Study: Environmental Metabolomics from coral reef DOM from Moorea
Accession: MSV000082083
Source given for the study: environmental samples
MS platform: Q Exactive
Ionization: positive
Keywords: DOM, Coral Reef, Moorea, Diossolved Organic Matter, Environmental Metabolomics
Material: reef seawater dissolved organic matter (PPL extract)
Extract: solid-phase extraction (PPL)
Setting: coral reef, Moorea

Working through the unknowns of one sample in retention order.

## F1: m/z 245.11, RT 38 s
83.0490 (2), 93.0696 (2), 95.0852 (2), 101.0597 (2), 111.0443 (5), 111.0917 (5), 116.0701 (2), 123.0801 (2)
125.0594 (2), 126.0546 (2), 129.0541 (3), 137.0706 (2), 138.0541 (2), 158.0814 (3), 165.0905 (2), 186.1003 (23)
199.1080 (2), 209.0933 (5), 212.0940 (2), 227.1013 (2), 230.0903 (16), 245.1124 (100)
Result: Low-mass fragments fit 101.0597 C5H9O2+, 93.0696 C7H9+. No confident formula. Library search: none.

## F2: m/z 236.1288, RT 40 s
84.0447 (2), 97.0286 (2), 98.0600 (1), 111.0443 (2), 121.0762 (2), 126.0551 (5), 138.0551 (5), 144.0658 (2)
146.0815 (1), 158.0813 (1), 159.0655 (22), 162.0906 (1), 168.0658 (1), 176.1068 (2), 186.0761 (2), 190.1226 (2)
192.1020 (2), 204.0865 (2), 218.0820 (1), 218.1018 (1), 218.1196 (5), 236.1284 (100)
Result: Low-mass fragments fit 168.0658 C8H10NO3+, 144.0658 C6H10NO3+, 138.0551 C7H8NO2+, 126.0551 C6H8NO2+, 111.0443 C6H7O2+, 98.0600 C5H8NO+, 97.0286 C5H5O2+, 84.0447 C4H6NO+. No confident formula. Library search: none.

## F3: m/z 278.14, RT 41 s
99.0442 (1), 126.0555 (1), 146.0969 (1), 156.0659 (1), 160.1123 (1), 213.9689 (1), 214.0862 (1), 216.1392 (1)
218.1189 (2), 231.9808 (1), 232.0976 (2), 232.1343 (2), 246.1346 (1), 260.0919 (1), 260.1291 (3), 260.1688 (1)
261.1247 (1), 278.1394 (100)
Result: Low-mass fragments fit 160.1123 C11H14N+, 156.0659 C7H10NO3+, 146.0969 C10H12N+, 126.0555 C6H8NO2+, 99.0442 C5H7O2+. No confident formula. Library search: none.

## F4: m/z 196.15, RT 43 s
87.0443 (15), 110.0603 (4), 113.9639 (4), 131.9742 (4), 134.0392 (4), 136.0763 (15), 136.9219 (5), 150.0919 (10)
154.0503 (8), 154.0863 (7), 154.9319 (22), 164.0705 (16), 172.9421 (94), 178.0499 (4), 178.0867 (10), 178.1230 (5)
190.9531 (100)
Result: No confident formula. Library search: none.

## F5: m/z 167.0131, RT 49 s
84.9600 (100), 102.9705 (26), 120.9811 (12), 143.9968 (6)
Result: Likely inorganic or metal-containing ion. Estimated probability 0.80.

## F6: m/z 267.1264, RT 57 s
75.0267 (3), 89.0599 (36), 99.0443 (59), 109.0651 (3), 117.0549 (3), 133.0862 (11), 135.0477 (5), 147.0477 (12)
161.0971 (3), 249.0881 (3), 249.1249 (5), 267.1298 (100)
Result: Low-mass fragments fit 133.0862 C6H13O3+, 89.0599 C4H9O2+. No confident formula. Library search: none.

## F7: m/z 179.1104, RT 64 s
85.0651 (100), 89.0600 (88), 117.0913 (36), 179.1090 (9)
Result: Low-mass fragments fit 117.0913 C6H13O2+, 89.0600 C4H9O2+. No confident formula. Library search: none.

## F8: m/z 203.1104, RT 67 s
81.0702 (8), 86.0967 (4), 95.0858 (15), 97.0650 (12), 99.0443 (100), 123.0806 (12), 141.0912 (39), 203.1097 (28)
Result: Low-mass fragments fit 141.0912 C8H13O2+, 99.0443 C5H7O2+, 97.0650 C6H9O+, 95.0858 C7H11+, 81.0702 C6H9+. No confident formula. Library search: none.
